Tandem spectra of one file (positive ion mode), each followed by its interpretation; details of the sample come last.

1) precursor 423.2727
130.065;100%
405.263;80% "C24H37O5+ (loss of H2O)"
168.102;27%
93.070;25% "C7H9+"
131.069;24%
180.102;24%
95.086;19% "C7H11+"
145.101;17% "C11H13+"
341.247;17% "C23H33O2+ (loss of CH6O4)"
159.117;15% "C12H15+"
293.186;14%
107.086;13% "C8H11+"
406.268;12%
323.235;12%
147.116;11% "C11H15+"
135.117;11% "C10H15+"
81.070;11% "C6H9+"
133.101;10% "C10H13+"
171.117;10% "C13H15+"
369.242;9% "C24H33O3+ (loss of 3 H2O)"
351.231;9%
121.101;9% "C9H13+"
109.101;9% "C8H13+"
299.138;8%
211.148;8% "C16H19+"
169.105;8%
213.163;8% "C16H21+"
67.055;7% "C5H7+"
119.086;7% "C9H11+"
157.101;7% "C12H13+"
173.133;6% "C13H17+"
105.070;6% "C8H9+"
83.086;6% "C6H11+"
175.112;6% "C12H15O+"
181.105;6%
240.233;6%
C24H39O6+; most likely C24H38O6 as [M+H]+. No structure assigned. This scan alone may not settle the call. Estimated probability 0.83. Retention time: 292 s.

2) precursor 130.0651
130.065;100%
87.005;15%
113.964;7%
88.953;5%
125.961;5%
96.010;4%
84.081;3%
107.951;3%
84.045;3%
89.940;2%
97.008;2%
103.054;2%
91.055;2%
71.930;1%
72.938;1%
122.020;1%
Tentative composition C9H8N+. Possibly formed in the source. Retention time: 293 s.

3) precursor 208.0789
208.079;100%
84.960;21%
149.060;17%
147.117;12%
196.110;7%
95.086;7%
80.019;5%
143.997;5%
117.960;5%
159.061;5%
Fragments with one fitting formula: 95.086 C7H11+. Retention time: 295 s.

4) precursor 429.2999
393.278;100%
411.288;96%
109.101;95% "C8H13+"
95.086;95% "C7H11+"
159.117;87% "C12H15+"
121.101;63% "C9H13+"
107.086;62% "C8H11+"
171.117;59% "C13H15+"
145.101;58% "C11H13+"
81.070;48% "C6H9+"
157.101;46% "C12H13+"
133.101;42% "C10H13+"
211.149;40% "C16H19+"
147.117;39% "C11H15+"
119.086;38% "C9H11+"
69.071;36% "C5H9+"
135.117;35% "C10H15+"
173.133;34% "C13H17+"
185.132;34% "C14H17+"
161.131;33%
131.085;33% "C10H11+"
93.070;31% "C7H9+"
199.148;30% "C15H19+"
165.128;30% "C11H17O+"
215.142;28%
411.243;27%
97.102;27% "C7H13+"
229.160;25% "C16H21O+"
123.117;24% "C9H15+"
412.294;24%
143.085;23% "C11H11+"
175.148;23% "C13H19+"
253.194;22%
109.065;22% "C7H9O+"
375.268;22% "C27H35O+ (loss of 3 H2O)"
187.148;20% "C14H19+"
The ion is C27H41O4+. Estimated probability 1.00. Retention time: 293 s.

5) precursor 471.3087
471.309;100% "C27H44NaO5+ precursor"
431.276;32% "C24H40NaO5+ (loss of C3H4)"
109.101;10% "C8H13+"
121.102;8% "C9H13+"
107.085;8% "C8H11+"
133.101;7% "C10H13+"
119.086;7% "C9H11+"
147.116;7% "C11H15+"
95.086;6% "C7H11+"
93.070;6% "C7H9+"
405.464;6%
324.243;6% "C21H33NaO+•"
151.113;5% "C10H15O+"
81.071;5% "C6H9+"
Tentative composition C27H44NaO5+. Estimated probability 0.50. Retention time: 283 s.
Ranked candidates for C27H44O5 [M+Na]+: 0.10 C=CCC1C(O)C2C(CC(O)C3(C)C(C(C)CCC(=O)O)CCC23)C2(C)CCC(O)CC12 | 0.03 C=CCOC(=O)CCC(C)C1CCC2C3C(O)CC4CC(O)CCC4(C)C3CC(O)C12C | 0.87 something else

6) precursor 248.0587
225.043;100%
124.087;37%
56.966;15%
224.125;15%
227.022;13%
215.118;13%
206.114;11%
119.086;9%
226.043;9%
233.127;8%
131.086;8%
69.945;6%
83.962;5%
Reads as siloxane background ion. Estimated probability 0.95. Retention time: 281 s.

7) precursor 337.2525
337.253;100% "C24H33O+ precursor"
319.240;28%
159.117;12% "C12H15+"
209.133;11% "C16H17+"
121.101;10% "C9H13+"
213.163;9% "C16H21+"
145.101;9% "C11H13+"
107.086;9% "C8H11+"
199.147;8%
161.132;7% "C12H17+"
81.070;7% "C6H9+"
135.116;7% "C10H15+"
157.101;7% "C12H13+"
109.102;7% "C8H13+"
239.180;7% "C18H23+ (loss of C6H10O)"
211.149;6% "C16H19+"
320.245;6%
241.158;5%
173.133;5% "C13H17+"
171.117;5% "C13H15+"
279.210;5%
195.117;5% "C15H15+"
91.055;5% "C7H7+"
93.070;5% "C7H9+"
97.065;5% "C6H9O+"
183.116;4%
147.117;4% "C11H15+"
135.133;4%
135.081;4% "C9H11O+"
244.932;4%
Tentative composition C24H33O+. Estimated probability 0.78. Retention time: 282 s.

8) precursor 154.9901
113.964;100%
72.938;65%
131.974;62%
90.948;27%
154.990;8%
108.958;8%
Reads as inorganic or metal-containing ion. Estimated probability 0.80. Retention time: 285 s.

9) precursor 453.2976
453.298;100% "C27H42NaO4+ precursor"
109.101;13% "C8H13+"
107.086;8% "C8H11+"
81.070;7% "C6H9+"
157.103;6%
95.086;6% "C7H11+"
133.101;5% "C10H13+"
104.928;5%
187.111;5%
162.981;4%
141.140;4%
Tentative composition C27H42NaO4+. Estimated probability 0.50. Retention time: 292 s.

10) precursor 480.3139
480.314;100% "C27H46NO4S+ precursor"
307.241;79%
75.027;61% "C3H7S+"
335.236;60%
325.252;49% "C23H33O+"
95.086;43% "C7H11+"
353.248;41% "C24H33O2+"
159.116;30% "C12H15+"
211.148;25% "C16H19+"
147.117;25% "C11H15+"
109.101;24% "C8H13+"
81.070;23% "C6H9+"
251.178;22%
317.227;22% "C24H29+"
157.101;22% "C12H13+"
197.132;22% "C15H17+"
269.189;20%
209.132;20% "C16H17+"
135.117;19% "C10H15+"
107.086;19% "C8H11+"
444.293;18% "C27H42NO2S+ (loss of 2 H2O)"
462.303;18% "C27H44NO3S+ (loss of H2O)"
199.148;18% "C15H19+"
145.101;16% "C11H13+"
133.101;16% "C10H13+"
185.132;16% "C14H17+"
305.211;16% "C19H29O3+"
105.070;15% "C8H9+"
121.101;15% "C9H13+"
161.132;14% "C12H17+"
119.086;14% "C9H11+"
171.117;14% "C13H15+"
241.158;13% "C17H21O+"
253.195;12% "C19H25+"
187.149;12% "C14H19+"
213.163;12%
C27H46NO4S+; most likely C27H45NO4S as [M+H]+. No structure assigned. Estimated probability 0.96. Retention time: 283 s.
Ranked candidates for C27H45NO4S [M+H]+: 0.11 CSCCNC(=O)C=CC(C)C1CCC2C3C(O)C(O)C4CC(O)CCC4(C)C3CCC12C (in silico) | 0.04 CSCCNC(=O)CC=C(C)C1CCC2C3C(O)CC4CC(O)CCC4(C)C3CC(O)C12C (in silico) | 0.85 something else

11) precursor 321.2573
321.258;100% "C24H33+ precursor"
95.086;12% "C7H11+"
265.195;11% "C20H25+ (loss of C4H8)"
69.071;11% "C5H9+"
159.117;10% "C12H15+"
145.102;8% "C11H13+"
81.070;7% "C6H9+"
173.132;7% "C13H17+"
133.065;6%
121.064;6%
211.149;6% "C16H19+"
105.070;6% "C8H9+"
131.085;5% "C10H11+"
175.112;5%
149.132;5% "C11H17+"
123.022;5%
55.055;5% "C4H7+"
100.081;4%
73.894;4%
Tentative composition C24H33+. Estimated probability 0.56. Retention time: 301 s.

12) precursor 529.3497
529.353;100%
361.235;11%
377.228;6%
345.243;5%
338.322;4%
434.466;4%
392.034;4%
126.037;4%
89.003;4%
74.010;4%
Tentative composition C30H50NaO6+. Retention time: 293 s.

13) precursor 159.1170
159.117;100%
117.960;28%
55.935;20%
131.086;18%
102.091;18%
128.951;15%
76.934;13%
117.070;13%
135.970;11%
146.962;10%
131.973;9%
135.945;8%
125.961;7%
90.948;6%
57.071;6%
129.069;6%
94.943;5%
Tentative composition C12H15+. Retention time: 291 s.

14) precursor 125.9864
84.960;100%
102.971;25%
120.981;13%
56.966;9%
Likely calcium adduct ion: CaC3H4NO2+. Estimated probability 0.65. Retention time: 292 s.

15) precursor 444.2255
444.226;100% "C25H31N3NaO3+ precursor"
202.084;87% "C10H13NNaO2+"
315.167;44% "C16H24N2NaO3+"
148.073;34% "C7H11NNaO+"
327.168;17% "C17H24N2NaO3+"
130.065;14% "C9H8N+"
109.102;11% "C8H13+"
149.096;10% "C10H13O+"
81.070;9% "C6H9+"
95.086;9% "C7H11+"
119.086;8% "C9H11+"
121.101;7% "C9H13+"
175.149;7% "C13H19+"
145.101;7% "C11H13+"
159.117;7% "C12H15+"
107.086;6% "C8H11+"
395.367;5%
161.131;5%
133.101;5% "C10H13+"
147.118;5% "C11H15+"
157.102;4% "C12H13+"
199.147;4%
151.112;4% "C10H15O+"
135.116;4% "C10H15+"
69.071;4% "C5H9+"
315.118;4%
165.891;4%
117.881;4%
205.917;4%
57.071;4% "C4H9+"
Tentative composition C25H31N3NaO3+. This scan alone may not settle the call. Estimated probability 0.87. Retention time: 293 s.

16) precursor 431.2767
431.275;100% "C24H40NaO5+ precursor"
413.308;11%
255.210;8% "C19H27+"
95.086;6% "C7H11+"
81.070;5% "C6H9+"
173.132;5% "C13H17+"
107.086;5% "C8H11+"
147.116;5% "C11H15+"
161.132;4% "C12H17+"
159.116;4% "C12H15+"
121.101;4% "C9H13+"
109.101;4% "C8H13+"
119.085;4% "C9H11+"
165.127;3% "C11H17O+"
395.294;3%
113.096;3% "C7H13O+"
123.117;3% "C9H15+"
133.101;3% "C10H13+"
135.117;3% "C10H15+"
145.101;3% "C11H13+"
93.070;3% "C7H9+"
69.070;3% "C5H9+"
187.148;2% "C14H19+"
165.090;2% "C10H13O2+"
199.148;2% "C15H19+"
211.148;2% "C16H19+"
105.070;2% "C8H9+"
367.297;2%
197.132;2% "C15H17+"
101.060;2% "C5H9O2+"
213.162;2%
157.101;2% "C12H13+"
201.163;2% "C15H21+"
413.271;2%
185.132;2%
149.132;2% "C11H17+"
C24H40NaO5+; most likely C24H40O5 as [M+Na]+. No structure assigned. Estimated probability 0.84. Retention time: 284 s.
Ranked candidates for C24H40O5 [M+Na]+: 0.22 cholic acid, CC(CCC(=O)O)C1CCC2C3C(O)CC4CC(O)CCC4(C)C3CC(O)C12C | 0.05 CC(C(=O)OCCO)C1CCC2C3C(O)CC4CC(O)CCC4(C)C3CCC12C | 0.04 3alpha,11beta,12beta-Trihydroxy-5beta-cholan-24-oic Acid, CC(CCC(=O)O)C1CCC2C3CCC4CC(O)CCC4(C)C3C(O)C(O)C12C | 0.04 6a,12a-Dihydroxylithocholic acid, CC(CCC(=O)O)C1CCC2C3CC(O)C4CC(O)CCC4(C)C3CC(O)C12C | 0.03 1,3,12-Trihydroxycholan-24-oic acid, CC(CCC(=O)O)C1CCC2C3CCC4CC(O)CC(O)C4(C)C3CC(O)C12C | 0.62 something else

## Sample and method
Organism or sample type: Rattus norvegicus
Acquired on: Q Exactive
Run details: time: time point 3; latitude and longitude as deposited: 42.06 N, 87.67 W; strain: Sprague Dawley; sleep: ad libitum; material: feces; method: C18 reverse phase, positive mode, Q Exactive; extract: methanol-water methanol-water (1:1); treatment: prebiotic diet (GOS and polydextrose)
Data set: ONR Primary - Stool and Plasma
